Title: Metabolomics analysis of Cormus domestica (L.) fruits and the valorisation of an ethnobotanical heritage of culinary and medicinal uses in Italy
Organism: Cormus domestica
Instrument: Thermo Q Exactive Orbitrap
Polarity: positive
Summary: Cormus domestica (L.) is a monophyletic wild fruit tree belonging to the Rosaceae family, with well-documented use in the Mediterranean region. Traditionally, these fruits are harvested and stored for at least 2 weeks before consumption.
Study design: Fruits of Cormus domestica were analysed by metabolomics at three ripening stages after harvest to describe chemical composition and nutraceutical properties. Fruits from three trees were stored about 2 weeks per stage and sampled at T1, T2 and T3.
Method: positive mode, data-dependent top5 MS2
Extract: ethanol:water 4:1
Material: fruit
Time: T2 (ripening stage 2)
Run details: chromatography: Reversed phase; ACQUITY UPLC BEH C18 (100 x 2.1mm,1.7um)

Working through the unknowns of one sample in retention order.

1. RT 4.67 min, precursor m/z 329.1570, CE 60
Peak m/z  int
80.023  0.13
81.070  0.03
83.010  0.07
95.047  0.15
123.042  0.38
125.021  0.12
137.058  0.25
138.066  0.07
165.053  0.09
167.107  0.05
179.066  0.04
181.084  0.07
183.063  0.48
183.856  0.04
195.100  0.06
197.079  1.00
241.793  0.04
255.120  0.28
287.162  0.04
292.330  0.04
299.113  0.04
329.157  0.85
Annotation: Likely formula C14H26O7 ([M+Na]+, ion C14H26NaO7+). Estimated probability 0.80.
Annotated peaks: 83.010 = C2H4NaO2+; 95.047 = C4H8NaO+; 123.042 = C5H8NaO2+; 125.021 = C4H6NaO3+; 137.058 = C6H10NaO2+; 165.053 = C7H10NaO3+; 167.107 = C10H15O2+; 181.084 = C8H14NaO3+; 183.063 = C7H12NaO4+; 195.100 = C9H16NaO3+; 197.079 = C8H14NaO4+; 255.120 = C11H20NaO5+ (C3H6O2 lost); 329.157 = C14H26NaO7+ precursor

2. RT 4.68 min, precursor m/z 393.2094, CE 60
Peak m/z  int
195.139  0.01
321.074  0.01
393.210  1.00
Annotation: [M+Na]+ of C16H34O9, probably Octaethylene glycol, OCCOCCOCCOCCOCCOCCOCCOCCO. Likely class: Organooxygen compounds. This ion alone may not settle the call. Estimated probability 0.85.
Annotated peaks: 195.139 = C12H19O2+; 393.210 = C16H34NaO9+ precursor

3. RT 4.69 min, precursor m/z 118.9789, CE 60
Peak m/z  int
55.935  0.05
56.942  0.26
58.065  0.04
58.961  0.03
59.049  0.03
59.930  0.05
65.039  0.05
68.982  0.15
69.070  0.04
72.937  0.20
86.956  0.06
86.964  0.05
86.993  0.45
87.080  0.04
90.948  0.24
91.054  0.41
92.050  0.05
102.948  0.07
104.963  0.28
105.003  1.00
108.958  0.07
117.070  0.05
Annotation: Mass differences fit C2H4 to 90.948, C2H6O to 72.937.

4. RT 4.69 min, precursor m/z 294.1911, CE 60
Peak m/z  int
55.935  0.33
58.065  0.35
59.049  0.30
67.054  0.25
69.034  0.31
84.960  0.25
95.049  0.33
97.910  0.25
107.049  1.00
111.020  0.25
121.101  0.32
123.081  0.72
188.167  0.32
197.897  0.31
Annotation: Formula candidates: C13H28NO6+ (score 0.62, explains 62%). Assuming C13H28NO6+: main product ions: 123.081 C8H11O+, 121.101 C9H13+, 107.049 C7H7O+, 95.049 C6H7O+, 69.034 C4H5O+, 67.054 C5H7+, 59.049 C3H7O+, 58.065 C3H8N+.

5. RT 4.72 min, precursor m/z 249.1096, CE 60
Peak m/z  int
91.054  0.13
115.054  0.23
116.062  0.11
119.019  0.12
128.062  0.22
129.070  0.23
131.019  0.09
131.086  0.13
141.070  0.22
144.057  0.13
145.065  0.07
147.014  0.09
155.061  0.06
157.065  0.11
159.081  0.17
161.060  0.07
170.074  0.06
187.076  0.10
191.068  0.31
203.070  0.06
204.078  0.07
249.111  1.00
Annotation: Likely formula C12H18O4 ([M+Na]+, ion C12H18NaO4+). A better scan would help confirm this. Estimated probability 0.82.
Structure candidates for C12H18O4 [M+Na]+, most likely first: CC(=O)CC1CCC2OC3COCC2(C3)O1: 12%; CC1(C)OC2CC3CC(=O)OC3CC2(C)O1: 6%; CC1(C)OC2C(O1)C1(C)CC(=O)CC2(C)O1: 4%; CC1(C)OC2C=CC3OC(C)(C)OC3C2O1: 3%; none of these: 75%
Annotated peaks: 91.054 = C7H7+; 115.054 = C9H7+; 116.062 = C9H8+•; 128.062 = C10H8+•; 129.070 = C10H9+; 131.086 = C10H11+; 141.070 = C11H9+; 144.057 = C10H8O+•; 145.065 = C10H9O+; 157.065 = C11H9O+ (CH9NaO3 lost); 159.081 = C11H11O+ (CH7NaO3 lost); 161.060 = C10H9O2+ (C2H9NaO2 lost); 191.068 = C9H12NaO3+ (C3H6O lost); 249.111 = C12H18NaO4+ precursor

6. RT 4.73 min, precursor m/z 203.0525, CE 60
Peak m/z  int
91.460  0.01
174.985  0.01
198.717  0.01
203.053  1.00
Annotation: Tentative composition C6H12NaO6+. A better scan would help confirm this.

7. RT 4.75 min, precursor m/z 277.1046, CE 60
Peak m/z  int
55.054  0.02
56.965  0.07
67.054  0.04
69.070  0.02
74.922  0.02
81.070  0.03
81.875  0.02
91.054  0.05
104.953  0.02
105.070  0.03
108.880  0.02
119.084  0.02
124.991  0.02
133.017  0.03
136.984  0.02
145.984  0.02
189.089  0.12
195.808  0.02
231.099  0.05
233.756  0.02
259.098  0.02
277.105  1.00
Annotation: Tentative composition C13H18NaO5+. Estimated probability 0.74.
Annotated peaks: 55.054 = C4H7+; 67.054 = C5H7+; 69.070 = C5H9+; 81.070 = C6H9+; 91.054 = C7H7+; 105.070 = C8H9+; 136.984 = C4H2NaO4+; 189.089 = C10H14NaO2+ (C3H4O3 lost); 231.099 = C12H16NaO3+ (CH2O2 lost); 277.105 = C13H18NaO5+ precursor

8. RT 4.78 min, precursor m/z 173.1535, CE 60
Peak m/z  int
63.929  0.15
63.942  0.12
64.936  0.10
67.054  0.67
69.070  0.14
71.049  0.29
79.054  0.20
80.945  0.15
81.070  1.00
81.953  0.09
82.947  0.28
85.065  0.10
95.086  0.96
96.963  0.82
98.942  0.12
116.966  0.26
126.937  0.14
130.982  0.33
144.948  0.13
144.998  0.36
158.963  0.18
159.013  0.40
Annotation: Likely formula C10H20O2 ([M+H]+, ion C10H21O2+). Much of the strong signal is not assigned to this ion. The spectrum may be mixed.

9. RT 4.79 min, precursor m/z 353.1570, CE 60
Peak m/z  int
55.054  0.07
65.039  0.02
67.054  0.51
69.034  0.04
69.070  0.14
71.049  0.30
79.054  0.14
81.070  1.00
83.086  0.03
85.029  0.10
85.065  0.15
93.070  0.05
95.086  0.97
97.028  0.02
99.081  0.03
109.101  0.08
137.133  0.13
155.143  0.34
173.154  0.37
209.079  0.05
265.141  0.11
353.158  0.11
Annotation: Tentative composition C16H26NaO7+. This spectrum alone may not be enough to confirm it. Estimated probability 0.51. The spectrum may be mixed.
Annotated peaks: 55.054 = C4H7+; 67.054 = C5H7+; 69.070 = C5H9+; 71.049 = C4H7O+; 79.054 = C6H7+; 81.070 = C6H9+; 85.029 = C4H5O2+; 85.065 = C5H9O+; 93.070 = C7H9+; 95.086 = C7H11+; 109.101 = C8H13+; 137.133 = C10H17+; 155.143 = C10H19O+; 173.154 = C10H21O2+; 209.079 = C9H14NaO4+; 265.141 = C13H22NaO4+ (C3H4O3 lost); 353.158 = C16H26NaO7+ precursor

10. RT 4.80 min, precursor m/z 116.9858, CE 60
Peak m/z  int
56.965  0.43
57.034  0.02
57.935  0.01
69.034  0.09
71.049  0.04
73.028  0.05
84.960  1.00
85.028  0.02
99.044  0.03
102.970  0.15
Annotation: Likely inorganic or metal-containing ion. Estimated probability 0.80.

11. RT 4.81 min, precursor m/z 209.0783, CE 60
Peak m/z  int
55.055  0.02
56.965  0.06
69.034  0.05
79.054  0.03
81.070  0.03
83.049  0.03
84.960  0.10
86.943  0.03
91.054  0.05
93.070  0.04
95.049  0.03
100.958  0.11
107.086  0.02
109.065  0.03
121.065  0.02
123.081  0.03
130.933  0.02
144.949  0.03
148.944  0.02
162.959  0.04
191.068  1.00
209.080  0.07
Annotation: Tentative composition C9H14NaO4+. Estimated probability 0.53.
Annotated peaks: 69.034 = C4H5O+; 91.054 = C7H7+; 93.070 = C7H9+; 191.068 = C9H12NaO3+ (H2O lost); 209.080 = C9H14NaO4+ precursor

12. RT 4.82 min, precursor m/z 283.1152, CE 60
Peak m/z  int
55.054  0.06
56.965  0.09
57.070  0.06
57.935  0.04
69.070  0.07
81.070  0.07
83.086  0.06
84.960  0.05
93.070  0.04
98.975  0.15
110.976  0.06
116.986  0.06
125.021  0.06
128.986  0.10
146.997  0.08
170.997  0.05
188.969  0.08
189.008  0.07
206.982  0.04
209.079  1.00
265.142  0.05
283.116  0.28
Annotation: Likely formula C12H20O6 ([M+Na]+, ion C12H20NaO6+). Estimated probability 0.82.
Annotated peaks: 55.054 = C4H7+; 57.070 = C4H9+; 69.070 = C5H9+; 81.070 = C6H9+; 83.086 = C6H11+; 93.070 = C7H9+; 125.021 = C4H6NaO3+; 209.079 = C9H14NaO4+ (C3H6O2 lost); 283.116 = C12H20NaO6+ precursor

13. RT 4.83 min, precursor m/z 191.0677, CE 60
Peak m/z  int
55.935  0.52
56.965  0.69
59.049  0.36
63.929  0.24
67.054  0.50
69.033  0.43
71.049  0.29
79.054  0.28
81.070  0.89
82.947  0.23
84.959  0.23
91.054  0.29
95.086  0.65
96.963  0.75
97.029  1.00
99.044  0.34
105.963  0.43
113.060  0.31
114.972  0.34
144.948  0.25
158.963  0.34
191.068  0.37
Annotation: Likely formula C9H12O3 ([M+Na]+, ion C9H12NaO3+). This ion alone may not settle the call. Estimated probability 0.78.
Annotated peaks: 59.049 = C3H7O+; 67.054 = C5H7+; 69.033 = C4H5O+; 71.049 = C4H7O+; 79.054 = C6H7+; 81.070 = C6H9+; 91.054 = C7H7+; 95.086 = C7H11+ (C2HNaO3 lost); 97.029 = C5H5O2+ (C4H7NaO lost); 99.044 = C5H7O2+ (C4H5NaO lost); 113.060 = C6H9O2+ (C3H3NaO lost); 191.068 = C9H12NaO3+ precursor

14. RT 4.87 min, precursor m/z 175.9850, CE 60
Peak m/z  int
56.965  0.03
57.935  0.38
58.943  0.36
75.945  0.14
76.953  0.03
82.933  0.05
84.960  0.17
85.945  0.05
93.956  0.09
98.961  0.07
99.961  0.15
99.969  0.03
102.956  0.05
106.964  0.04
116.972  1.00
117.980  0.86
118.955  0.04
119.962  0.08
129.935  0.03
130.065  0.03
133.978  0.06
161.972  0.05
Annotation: Likely inorganic or metal-containing ion. Estimated probability 0.80.

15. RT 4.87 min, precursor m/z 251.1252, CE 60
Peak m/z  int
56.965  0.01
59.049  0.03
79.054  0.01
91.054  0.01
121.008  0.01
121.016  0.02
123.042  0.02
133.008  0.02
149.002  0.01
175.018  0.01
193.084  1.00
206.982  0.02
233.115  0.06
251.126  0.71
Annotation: Likely formula C12H20O4 ([M+Na]+, ion C12H20NaO4+). Estimated probability 0.73.
Annotated peaks: 193.084 = C9H14NaO3+ (C3H6O lost); 233.115 = C12H18NaO3+ (H2O lost); 251.126 = C12H20NaO4+ precursor
